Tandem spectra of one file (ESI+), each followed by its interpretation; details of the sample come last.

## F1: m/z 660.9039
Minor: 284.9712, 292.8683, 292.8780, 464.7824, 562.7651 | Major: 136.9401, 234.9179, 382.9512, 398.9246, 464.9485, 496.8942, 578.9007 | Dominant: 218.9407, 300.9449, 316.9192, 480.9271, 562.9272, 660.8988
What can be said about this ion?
Reads as inorganic or metal-containing ion. It comes off at 27 s.

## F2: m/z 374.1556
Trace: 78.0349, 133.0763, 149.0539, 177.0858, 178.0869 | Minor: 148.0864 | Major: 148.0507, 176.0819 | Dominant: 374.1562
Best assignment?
Unassigned. It comes off at 33 s.

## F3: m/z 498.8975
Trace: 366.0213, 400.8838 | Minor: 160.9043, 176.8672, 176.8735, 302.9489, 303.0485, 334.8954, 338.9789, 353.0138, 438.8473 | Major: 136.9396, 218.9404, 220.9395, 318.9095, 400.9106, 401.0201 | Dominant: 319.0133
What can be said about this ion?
Reads as inorganic or metal-containing ion. A better scan would help confirm this. It comes off at 29 s.

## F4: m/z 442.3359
Trace: 115.0738, 221.1591, 251.1860, 327.2872, 382.2567, 384.1099 | Minor: 59.0506, 117.0923 [C6H13O2+], 233.1762 [C12H25O4+], 405.9596 | Major: 175.1335 [C9H19O3+], 442.3362 [C21H48NO8+ (precursor)] | Dominant: 425.3101 [C21H45O8+ loss of NH3]
Annotation?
[M+NH4]+ of C21H44O8; probably PPG (7), CC(O)COC(C)COC(C)COC(C)COC(C)COC(C)COC(C)CO or a near isomer. Class: Organooxygen compounds. It comes off at 34 s.
Chance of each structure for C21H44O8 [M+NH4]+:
PPG (7), CC(O)COC(C)COC(C)COC(C)COC(C)COC(C)COC(C)CO 0.41
CC(O)COCC(C)OCC(C)OCC(C)OCC(C)OCC(C)OCC(C)O 0.07
OCCCOCCCOCCCOCCCOCCCOCCCOCCCO 0.06
other 0.46

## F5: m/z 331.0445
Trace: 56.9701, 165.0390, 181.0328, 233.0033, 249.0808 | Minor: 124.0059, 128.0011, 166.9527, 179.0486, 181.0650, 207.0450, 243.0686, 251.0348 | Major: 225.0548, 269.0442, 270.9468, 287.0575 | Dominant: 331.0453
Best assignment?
Losses from the precursor: CO2 to 287.0575. It comes off at 28 s.

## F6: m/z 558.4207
Trace: 115.0760, 291.2146, 349.2623, 407.3024, 465.3366, 483.3685, 556.6282 | Minor: 59.0518, 117.0909 [C6H13O2+], 175.1335 [C9H19O3+], 233.1762 [C12H25O4+] | Major: 541.3920 [C27H57O10+ loss of NH3] | Dominant: 558.4197 [C27H60NO10+ (precursor)]
Best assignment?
[M+NH4]+ of C27H56O10; best candidate, uncertain: PPG (9), CC(O)COC(C)COC(C)COC(C)COC(C)COC(C)COC(C)COC(C)COC(C)CO. It comes off at 36 s.
Chance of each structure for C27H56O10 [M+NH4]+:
PPG (9), CC(O)COC(C)COC(C)COC(C)COC(C)COC(C)COC(C)COC(C)COC(C)CO 0.67
other 0.33

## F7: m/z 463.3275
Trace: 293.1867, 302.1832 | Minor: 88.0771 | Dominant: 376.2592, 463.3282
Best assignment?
Low-mass fragments fit 88.0771 C4H10NO+. Candidate ion formulas, none certain: C25H43N4O4+ (90% of fragment height). It comes off at 36 s.

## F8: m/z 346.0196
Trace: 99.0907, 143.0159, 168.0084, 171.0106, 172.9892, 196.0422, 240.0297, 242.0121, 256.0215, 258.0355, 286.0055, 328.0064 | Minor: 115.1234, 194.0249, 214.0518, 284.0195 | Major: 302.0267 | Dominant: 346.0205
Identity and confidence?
Reads as metal adduct ion. It comes off at 28 s.

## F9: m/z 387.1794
Trace: 79.0533, 93.0705, 119.0495, 131.0860, 147.0658, 173.1262, 251.0884, 252.1009, 263.1077, 267.1255, 278.2016, 369.1789 | Minor: 121.0652 [C8H9O+], 327.0891 | Major: 324.2049 | Dominant: 105.0705 [C8H9+], 387.1811 [C22H27O6+ (precursor)]
Annotation?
[M+H]+ of C22H26O6; best candidate, uncertain: Cc1ccc(C2OC3COC(c4ccc(C)cc4)OC3C(C(O)CO)O2)cc1. It comes off at 30 s.
Chance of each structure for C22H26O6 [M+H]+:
Cc1ccc(C2OC3COC(c4ccc(C)cc4)OC3C(C(O)CO)O2)cc1 0.61
Cc1ccccc1C1OC2COC(c3ccccc3C)OC2C(C(O)CO)O1 0.03
other 0.36

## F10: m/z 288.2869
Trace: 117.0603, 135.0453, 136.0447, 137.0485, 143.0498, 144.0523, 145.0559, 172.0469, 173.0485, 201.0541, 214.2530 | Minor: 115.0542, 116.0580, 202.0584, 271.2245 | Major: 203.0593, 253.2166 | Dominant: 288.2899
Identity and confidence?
Unknown. It comes off at 43 s.

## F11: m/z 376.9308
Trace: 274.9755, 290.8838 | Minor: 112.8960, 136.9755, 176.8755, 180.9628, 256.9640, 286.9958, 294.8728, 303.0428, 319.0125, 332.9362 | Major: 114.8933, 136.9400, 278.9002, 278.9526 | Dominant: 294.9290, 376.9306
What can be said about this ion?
Reads as inorganic or metal-containing ion. It comes off at 28 s.

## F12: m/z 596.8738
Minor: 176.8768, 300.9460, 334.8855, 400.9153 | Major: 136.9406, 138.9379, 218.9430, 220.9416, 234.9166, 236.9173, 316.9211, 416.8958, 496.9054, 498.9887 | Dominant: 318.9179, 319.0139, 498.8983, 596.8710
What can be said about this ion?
Reads as inorganic or metal-containing ion. It comes off at 27 s.

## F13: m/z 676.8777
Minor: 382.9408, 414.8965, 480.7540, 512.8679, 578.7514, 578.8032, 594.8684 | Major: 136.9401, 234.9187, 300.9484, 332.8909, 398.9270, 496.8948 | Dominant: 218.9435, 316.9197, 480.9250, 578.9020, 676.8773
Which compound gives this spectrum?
Reads as inorganic or metal-containing ion. It comes off at 27 s.

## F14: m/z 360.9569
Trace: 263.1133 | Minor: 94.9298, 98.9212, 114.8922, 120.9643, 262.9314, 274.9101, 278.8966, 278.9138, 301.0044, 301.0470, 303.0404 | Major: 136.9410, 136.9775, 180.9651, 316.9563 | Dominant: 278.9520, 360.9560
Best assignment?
Reads as inorganic or metal-containing ion. It comes off at 28 s.

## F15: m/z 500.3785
Trace: 233.2073, 349.2594, 387.1672, 416.2074, 447.3346, 465.3676 | Minor: 59.0513, 117.0920 [C6H13O2+], 233.1760 [C12H25O4+], 291.2219 | Major: 175.1318 | Dominant: 483.3534 [C24H51O9+ loss of NH3], 500.3785 [C24H54NO9+ (precursor)]
Identity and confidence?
[M+NH4]+ of C24H50O9; a weak lead is PPG (8), CC(O)COC(C)COC(C)COC(C)COC(C)COC(C)COC(C)COC(C)CO or something close to it. It comes off at 34 s.
Chance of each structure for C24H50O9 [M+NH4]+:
PPG (8), CC(O)COC(C)COC(C)COC(C)COC(C)COC(C)COC(C)COC(C)CO 0.19
CC(O)COC(C)COC(C)COC(C)COCC(C)OCC(C)OCC(C)OCC(C)O 0.07
OCCCOCCCOCCCOCCCOCCCOCCCOCCCOCCCO 0.06
other 0.68

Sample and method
Organism: Homo sapiens
Study design: Plasma from patients with treatment-resistant depression undergoing electroconvulsive therapy was profiled by untargeted LC-MS. Samples were taken before the first ECT treatment and about 3 weeks later, before the tenth treatment, to look for biomarkers of treatment response.
Treatment: electroconvulsive therapy
Clinical group: treatment-resistant depression
Time: baseline before first ECT
Method: QTOF positive mode
Material: blood plasma
Title: Metabolomics Workbench ST000775 - GNPS - Michigan Biomarkers for Refractory Depression (Bluebird) metabolomics pilot study
Tags: Metabolomics Workbench, ST000775, MS analysis
